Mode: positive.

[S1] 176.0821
# +++ (>25%)
176.082 [C9H10N3O+ precursor]
# + (<5%)
82.065 [C5H8N+ (C4H2N2O lost)]; 106.992; 109.077 [C6H9N2+ (C3HNO lost)]; 128.951; 133.076 [C8H9N2+ (HNCO lost)]; 134.071 [C7H8N3+ (C2H2O lost)]; 148.088 [C8H10N3+ (CO lost)]; 149.071 [C8H9N2O+ (HCN lost)]; 149.107; 159.092; 160.848
Interpretation: Best ion formula, uncertain: C9H10N3O+. Estimated probability 0.61. Retention 1.1 min.
Ranked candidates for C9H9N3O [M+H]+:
  2-imino-7-methylpyrido[1,2-a]pyrimidin-4-one, CC1=CN2C(=O)CC(=N)N=C2C=C1: 0.05
  2-imino-8-methylpyrido[1,2-a]pyrimidin-4-one, CC1=CC2=NC(=N)CC(=O)N2C=C1: 0.05
  N=Cc1[nH]c(-c2ccc[nH]2)cc1O (in silico): 0.03
  not listed: 0.87

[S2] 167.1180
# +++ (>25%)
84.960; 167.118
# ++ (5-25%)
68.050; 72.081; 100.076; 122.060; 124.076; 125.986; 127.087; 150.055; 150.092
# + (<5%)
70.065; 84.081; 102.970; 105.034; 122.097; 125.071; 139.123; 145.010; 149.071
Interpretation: Ion C9H15N2O+, likely [M+H]+ of C9H14N2O; structure open. Retention 1.1 min.

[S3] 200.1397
# +++ (>25%)
168.113 [C8H14N3O+ (CH4O lost)]; 200.140 [C9H18N3O2+ precursor]
# ++ (5-25%)
72.081 [C4H10N+]; 86.096 [C5H12N+]; 100.076 [C5H10NO+]; 128.951; 129.102 [C6H13N2O+ (C3H5NO lost)]; 130.967; 139.111; 140.107 [C8H14NO+ (CH4N2O lost)]; 140.144; 148.977; 154.087 [C8H12NO2+ (CH6N2 lost)]; 169.134
# + (<5%)
70.065 [C4H8N+]; 88.076 [C4H10NO+]; 95.086 [C7H11+]; 98.097 [C6H12N+]; 107.061 [C6H7N2+ (C3H11NO2 lost)]; 114.092 [C6H12NO+ (C3H6N2O lost)]; 123.080 [C8H11O+ (CH7N3O lost)]; 126.091 [C7H12NO+ (C2H6N2O lost)]; 138.102 [C7H12N3+ (C2H6O2 lost)]; 153.138; 156.103 [C8H14NO2+ (CH4N2 lost)]; 158.948; 182.082; 182.117
Interpretation: Best ion formula, uncertain: C9H18N3O2+. This ion alone may not settle the call. Estimated probability 0.70. Retention 1.1 min.

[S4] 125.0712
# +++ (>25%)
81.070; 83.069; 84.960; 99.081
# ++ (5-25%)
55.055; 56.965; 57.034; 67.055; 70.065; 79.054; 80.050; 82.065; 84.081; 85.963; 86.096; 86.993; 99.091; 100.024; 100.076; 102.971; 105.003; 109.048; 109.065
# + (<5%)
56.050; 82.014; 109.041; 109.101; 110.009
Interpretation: Composition C6H9N2O+; not identified further. This scan alone may not settle the call. Much of the strong signal is not assigned to this ion. Retention 1.1 min.

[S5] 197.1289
# +++ (>25%)
70.066 [C4H8N+]; 138.092 [C8H12NO+ (C2H5NO lost)]; 179.082; 179.118 [C10H15N2O+ (H2O lost)]; 180.115; 197.128 [C10H17N2O2+ precursor]
# ++ (5-25%)
84.056; 84.081 [C5H10N+]; 86.060 [C4H8NO+]; 98.060 [C5H8NO+ (C5H9NO lost)]; 112.076 [C6H10NO+ (C4H7NO lost)]; 113.071 [C5H9N2O+ (C5H8O lost)]; 124.040 [C6H6NO2+ (C4H11N lost)]; 124.076 [C7H10NO+ (C3H7NO lost)]; 127.087 [C6H11N2O+ (C4H6O lost)]; 136.076 [C8H10NO+ (C2H7NO lost)]; 137.071 [C7H9N2O+ (C3H8O lost)]; 137.108 [C8H13N2+ (C2H4O2 lost)]; 151.086 [C8H11N2O+ (C2H6O lost)]; 152.071 [C8H10NO2+ (C2H7N lost)]; 152.107 [C9H14NO+ (CH3NO lost)]; 152.119; 153.103 [C8H13N2O+ (C2H4O lost)]; 165.103 [C9H13N2O+ (CH4O lost)]; 166.087 [C9H12NO2+ (CH5N lost)]; 180.087; 180.102 [C10H14NO2+ (NH3 lost)]; 180.138
Interpretation: Best ion formula, uncertain: C10H17N2O2+. Estimated probability 0.80. Retention 1.2 min.

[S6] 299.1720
# +++ (>25%)
70.065 [C4H8N+]; 72.081 [C4H10N+]; 75.056 [C2H7N2O+]; 86.097 [C5H12N+]; 197.129 [C10H17N2O2+]
# ++ (5-25%)
84.045 [C4H6NO+]; 84.081 [C5H10N+]; 86.060 [C4H8NO+]; 98.060 [C5H8NO+]; 112.076 [C6H10NO+]; 115.087 [C5H11N2O+]; 126.055 [C6H8NO2+]; 129.066 [C5H9N2O2+]; 129.103 [C6H13N2O+]; 140.071 [C7H10NO2+]; 143.119 [C7H15N2O+]; 154.087 [C8H12NO2+]; 155.082 [C7H11N2O2+]; 183.150 [C10H19N2O+]; 225.124 [C11H17N2O3+ (C2H6N2O lost)]; 236.139 [C12H18N3O2+ (CH5NO2 lost)]; 254.150 [C12H20N3O3+ (CH3NO lost)]
# + (<5%)
74.097 [C4H12N+]; 100.076 [C5H10NO+]; 126.092 [C7H12NO+]; 161.964; 164.850; 169.062 [C7H9N2O3+]
Interpretation: Ion C13H23N4O4+, likely [M+H]+ of C13H22N4O4; structure open. Estimated probability 0.85. Retention 1.2 min.

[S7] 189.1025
# +++ (>25%)
95.060 [C5H7N2+ (C6H6O lost)]; 189.101 [C11H13N2O+ precursor]
# ++ (5-25%)
70.065 [C4H8N+]; 83.085; 86.096; 111.081 [C7H11O+ (C4H2N2 lost)]; 125.096; 144.102; 153.091; 171.091 [C11H11N2+ (H2O lost)]
# + (<5%)
69.070 [C5H9+]; 81.045 [C4H5N2+]; 86.060 [C4H8NO+]; 93.070 [C7H9+ (C4H4N2O lost)]; 107.085 [C8H11+ (C3H2N2O lost)]; 112.083; 122.060 [C7H8NO+ (C4H5N lost)]; 123.055 [C6H7N2O+ (C5H6 lost)]; 126.099; 130.050; 147.091 [C9H11N2+ (C2H2O lost)]; 148.087; 148.111; 148.820; 161.071 [C9H9N2O+ (C2H4 lost)]; 161.107 [C10H13N2+ (CO lost)]; 162.102; 172.075 [C11H10NO+ (NH3 lost)]
Interpretation: Composition C11H13N2O+; not identified further. This scan alone may not settle the call. Estimated probability 0.91. Retention 1.2 min.

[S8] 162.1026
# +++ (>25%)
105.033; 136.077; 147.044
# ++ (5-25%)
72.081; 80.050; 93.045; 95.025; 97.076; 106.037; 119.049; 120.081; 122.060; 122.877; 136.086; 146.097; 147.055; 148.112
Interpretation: Composition C9H12N3+; not identified further. This scan alone may not settle the call. Much of the strong signal is not assigned to this ion. Retention 1.2 min.

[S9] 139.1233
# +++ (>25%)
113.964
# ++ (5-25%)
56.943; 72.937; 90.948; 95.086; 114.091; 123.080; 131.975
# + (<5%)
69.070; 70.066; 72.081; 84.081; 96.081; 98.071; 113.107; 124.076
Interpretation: Composition C8H15N2+; not identified further. This scan alone may not settle the call. Much of the strong signal is not assigned to this ion. Retention 1.2 min.

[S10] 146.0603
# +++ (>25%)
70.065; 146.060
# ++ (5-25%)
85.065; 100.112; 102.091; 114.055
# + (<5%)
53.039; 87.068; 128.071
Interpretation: Composition C9H8NO+; not identified further. This scan alone may not settle the call. Retention 1.2 min.

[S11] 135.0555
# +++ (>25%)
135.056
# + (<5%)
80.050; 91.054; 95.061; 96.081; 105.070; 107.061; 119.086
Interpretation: Composition C7H7N2O+; not identified further. Retention 1.2 min.

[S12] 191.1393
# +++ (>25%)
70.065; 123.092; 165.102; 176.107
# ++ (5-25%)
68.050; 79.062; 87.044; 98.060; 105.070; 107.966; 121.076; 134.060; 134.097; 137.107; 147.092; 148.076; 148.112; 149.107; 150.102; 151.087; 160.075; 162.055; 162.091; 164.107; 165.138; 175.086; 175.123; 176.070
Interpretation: Best ion formula, uncertain: C8H19N2O3+. This scan alone may not settle the call. Much of the strong signal is not assigned to this ion. Retention 1.2 min.

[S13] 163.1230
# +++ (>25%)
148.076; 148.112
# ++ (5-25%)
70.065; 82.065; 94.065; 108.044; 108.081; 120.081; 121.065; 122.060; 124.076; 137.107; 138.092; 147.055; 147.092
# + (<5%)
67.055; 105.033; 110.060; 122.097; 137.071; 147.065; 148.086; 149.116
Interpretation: Composition C10H15N2+; not identified further. Retention 1.2 min.

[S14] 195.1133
# +++ (>25%)
70.066 [C4H8N+]; 84.081 [C5H10N+]; 94.065 [C6H8N+]; 108.045 [C6H6NO+ (C4H9NO lost)]; 124.076 [C7H10NO+ (C3H5NO lost)]; 127.087 [C6H11N2O+ (C4H4O lost)]; 137.071 [C7H9N2O+ (C3H6O lost)]; 138.092 [C8H12NO+ (C2H3NO lost)]; 151.086 [C8H11N2O+ (C2H4O lost)]; 152.071 [C8H10NO2+ (C2H5N lost)]; 152.107 [C9H14NO+ (HNCO lost)]; 155.118; 179.082 [C9H11N2O2+ (CH4 lost)]; 179.118; 180.102
# ++ (5-25%)
72.081 [C4H10N+]; 98.060 [C5H8NO+ (C5H7NO lost)]; 100.076 [C5H10NO+ (C5H5NO lost)]; 112.076 [C6H10NO+ (C4H5NO lost)]; 113.071 [C5H9N2O+ (C5H6O lost)]; 122.097 [C8H12N+ (C2H3NO2 lost)]; 141.103 [C7H13N2O+ (C3H2O lost)]; 151.123 [C9H15N2+ (CO2 lost)]; 153.103 [C8H13N2O+ (C2H2O lost)]; 155.082 [C7H11N2O2+ (C3H4 lost)]; 165.066 [C8H9N2O2+ (C2H6 lost)]; 165.102 [C9H13N2O+ (CH2O lost)]; 166.086 [C9H12NO2+ (CH3N lost)]
Interpretation: Ion C10H15N2O2+, likely [M+H]+ of C10H14N2O2; structure open. This scan alone may not settle the call. Estimated probability 0.77. Retention 1.3 min.
Ranked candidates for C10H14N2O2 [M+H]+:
  Laccarin, CC(O)=C1C(O)=NC2C1=NCCC2C: 0.08
  O=C1C2CCCN2C(=O)C2CCCN12: 0.07
  not listed: 0.85

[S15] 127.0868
# +++ (>25%)
84.081 [C5H10N+ (HNCO lost)]; 84.960
# ++ (5-25%)
81.070; 85.029; 85.040 [C3H5N2O+ (C3H6 lost)]; 109.065; 127.087 [C6H11N2O+ precursor]
# + (<5%)
56.050 [C3H6N+ (C3H5NO lost)]; 56.965; 71.049 [C4H7O+ (C2H4N2 lost)]; 85.963; 109.029
Interpretation: Ion C6H11N2O+, likely [M+H]+ of C6H10N2O; structure open. Estimated probability 0.82. Retention 1.3 min.

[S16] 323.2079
# +++ (>25%)
70.065 [C4H8N+]; 127.087 [C6H11N2O+]; 169.134 [C9H17N2O+]
# ++ (5-25%)
163.050 [C8H7N2O2+]; 170.137; 197.129 [C10H17N2O2+]; 254.150 [C12H20N3O3+ (C4H7N lost)]
# + (<5%)
72.081 [C4H10N+]; 115.087 [C5H11N2O+]; 173.092 [C7H13N2O3+]; 226.155; 236.140 [C12H18N3O2+ (C4H9NO lost)]
Interpretation: Ion C16H27N4O3+, likely [M+H]+ of C16H26N4O3; structure open. Estimated probability 0.85. Retention 1.3 min.

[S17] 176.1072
# +++ (>25%)
158.097 [C11H12N+ (H2O lost)]; 176.107 [C11H14NO+ precursor]
# ++ (5-25%)
130.065 [C9H8N+ (C2H6O lost)]; 159.055
# + (<5%)
149.071
Interpretation: Ion C11H14NO+, likely [M+H]+ of C11H13NO; structure open. Estimated probability 0.73. Retention 1.3 min.

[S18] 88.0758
# +++ (>25%)
70.065 [C4H8N+ (H2O lost)]; 88.076 [C4H10NO+ precursor]
# ++ (5-25%)
53.039 [C4H5+ (H2O + NH3 lost)]; 71.049 [C4H7O+ (NH3 lost)]
# + (<5%)
56.965; 60.045
Interpretation: Ion C4H10NO+, likely [M+H]+ of C4H9NO; structure open. This scan alone may not settle the call. Estimated probability 0.89. Retention 1.3 min.
Ranked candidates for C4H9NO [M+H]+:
  3-iminobutan-2-ol, CC(=N)C(C)O: 0.12
  4-iminobutan-2-ol, CC(O)CC=N: 0.07
  4-iminobutan-1-ol, N=CCCCO: 0.05
  not listed: 0.76

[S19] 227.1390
# +++ (>25%)
86.060 [C4H8NO+]; 227.139 [C11H19N2O3+ precursor]
# ++ (5-25%)
70.065 [C4H8N+]; 86.097 [C5H12N+]; 114.092 [C6H12NO+]; 140.071 [C7H10NO2+ (C4H9NO lost)]; 182.118 [C10H16NO2+ (CH3NO lost)]; 199.145 [C10H19N2O2+ (CO lost)]; 209.129 [C11H17N2O2+ (H2O lost)]
# + (<5%)
68.050 [C4H6N+]; 72.081 [C4H10N+]; 81.034 [C5H5O+]; 84.081 [C5H10N+]; 98.060 [C5H8NO+]; 109.065 [C7H9O+]; 109.076 [C6H9N2+]; 112.076 [C6H10NO+]; 113.071 [C5H9N2O+]; 123.080 [C8H11O+]; 126.092 [C7H12NO+]; 127.051 [C5H7N2O2+]; 127.087 [C6H11N2O+]; 149.060 [C9H9O2+ (C2H10N2O lost)]; 153.102 [C8H13N2O+ (C3H6O2 lost)]; 153.138 [C9H17N2+ (C2H2O3 lost)]; 181.134 [C10H17N2O+ (CH2O2 lost)]; 199.109 [C9H15N2O3+ (C2H4 lost)]; 210.112 [C11H16NO3+ (NH3 lost)]
Interpretation: Tentatively cyclo(L-Leu-L-4-Hyp), CC(C)CC1NC(=O)C2CC(O)CN2C1=O or a related isomer (C11H18N2O3, [M+H]+). Estimated probability 0.57. Retention 1.3 min.
Ranked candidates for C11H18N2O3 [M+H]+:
  cyclo(L-Leu-L-4-Hyp), CC(C)CC1NC(=O)C2CC(O)CN2C1=O: 0.19
  CC(C)CC1NC(=O)C2C(O)CCN2C1=O: 0.09
  CCC(C)C1NC(=O)C2CC(O)CN2C1=O: 0.04
  not listed: 0.68

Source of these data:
Species: Homo sapiens
Instrument: Q Exactive
Preparation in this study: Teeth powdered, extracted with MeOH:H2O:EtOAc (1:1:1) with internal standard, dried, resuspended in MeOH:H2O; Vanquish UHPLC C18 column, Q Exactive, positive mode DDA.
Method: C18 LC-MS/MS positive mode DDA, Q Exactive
Material: tooth crown (enamel and dentin)
Treatment: hydrogen peroxide bleaching
Project: phase 3 300 human teeth samples
Repository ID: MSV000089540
